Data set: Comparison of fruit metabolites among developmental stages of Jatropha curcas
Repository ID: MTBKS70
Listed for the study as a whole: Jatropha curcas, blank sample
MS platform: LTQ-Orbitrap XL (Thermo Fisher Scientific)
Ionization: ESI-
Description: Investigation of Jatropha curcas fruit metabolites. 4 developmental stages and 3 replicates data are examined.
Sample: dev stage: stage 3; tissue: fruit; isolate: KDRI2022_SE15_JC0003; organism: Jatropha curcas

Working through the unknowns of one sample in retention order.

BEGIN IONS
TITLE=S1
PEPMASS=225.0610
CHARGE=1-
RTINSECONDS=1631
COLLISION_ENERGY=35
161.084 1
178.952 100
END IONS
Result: Tentative composition C7H13O8-. This scan alone may not settle the call. Some main peaks are unassigned, so the spectrum may be mixed.

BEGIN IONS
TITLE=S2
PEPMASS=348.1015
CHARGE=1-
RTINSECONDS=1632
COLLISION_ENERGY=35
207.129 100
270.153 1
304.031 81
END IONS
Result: Tentative composition C16H18N3O4S-. This scan alone may not settle the call. Some main peaks are unassigned, so the spectrum may be mixed.

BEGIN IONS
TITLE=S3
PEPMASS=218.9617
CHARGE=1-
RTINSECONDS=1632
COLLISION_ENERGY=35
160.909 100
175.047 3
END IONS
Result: Tentative composition C8H5Cl2O3-. This scan alone may not settle the call. Some main peaks are unassigned, so the spectrum may be mixed.

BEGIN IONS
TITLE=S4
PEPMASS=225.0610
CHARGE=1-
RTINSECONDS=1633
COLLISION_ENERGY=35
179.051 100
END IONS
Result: Tentative composition C7H13O8-. This scan alone may not settle the call. Some main peaks are unassigned, so the spectrum may be mixed.

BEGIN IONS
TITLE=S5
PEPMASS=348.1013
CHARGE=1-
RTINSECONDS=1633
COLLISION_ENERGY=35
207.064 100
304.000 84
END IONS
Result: Tentatively Ampicillin, CC1(C)SC2C(NC(=O)C(N)c3ccccc3)C(=O)N2C1C(=O)O or a related isomer (C16H19N3O4S, [M-H]-). This scan alone may not settle the call. Confidence 0.56.
Structure candidates for C16H19N3O4S [M-H]-, most likely first: 56% Ampicillin, CC1(C)SC2C(NC(=O)C(N)c3ccccc3)C(=O)N2C1C(=O)O; 6% CC1(C)SC2CN(NC(=O)Cc3ccccc3)C(=O)N2C1C(=O)O; 6% Penicillin T, CC1(C)SC2C(NC(=O)Cc3ccc(N)cc3)C(=O)N2C1C(=O)O; 4% cephradine, CC1=C(C(=O)O)N2C(=O)C(NC(=O)C(N)C3=CCC=CC3)C2SC1; 28% none of these

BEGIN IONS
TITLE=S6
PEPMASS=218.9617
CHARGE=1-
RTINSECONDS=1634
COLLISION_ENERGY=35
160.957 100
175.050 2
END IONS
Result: The ion is C8H5Cl2O3-. Confidence 1.00.
Fragment ions: 160.957 C6H3Cl2O- (loss of C2H2O2)

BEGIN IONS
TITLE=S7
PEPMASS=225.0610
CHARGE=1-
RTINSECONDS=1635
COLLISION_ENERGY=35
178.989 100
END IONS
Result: Tentative composition C7H13O8-. This scan alone may not settle the call. Some main peaks are unassigned, so the spectrum may be mixed.

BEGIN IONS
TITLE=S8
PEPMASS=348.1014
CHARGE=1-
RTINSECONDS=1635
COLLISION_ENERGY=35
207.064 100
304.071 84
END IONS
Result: Tentatively Ampicillin, CC1(C)SC2C(NC(=O)C(N)c3ccccc3)C(=O)N2C1C(=O)O or a related isomer (C16H19N3O4S, [M-H]-). This scan alone may not settle the call. Confidence 0.68.
Structure candidates for C16H19N3O4S [M-H]-, most likely first: 68% Ampicillin, CC1(C)SC2C(NC(=O)C(N)c3ccccc3)C(=O)N2C1C(=O)O; 3% Penicillin T, CC1(C)SC2C(NC(=O)Cc3ccc(N)cc3)C(=O)N2C1C(=O)O; 29% none of these
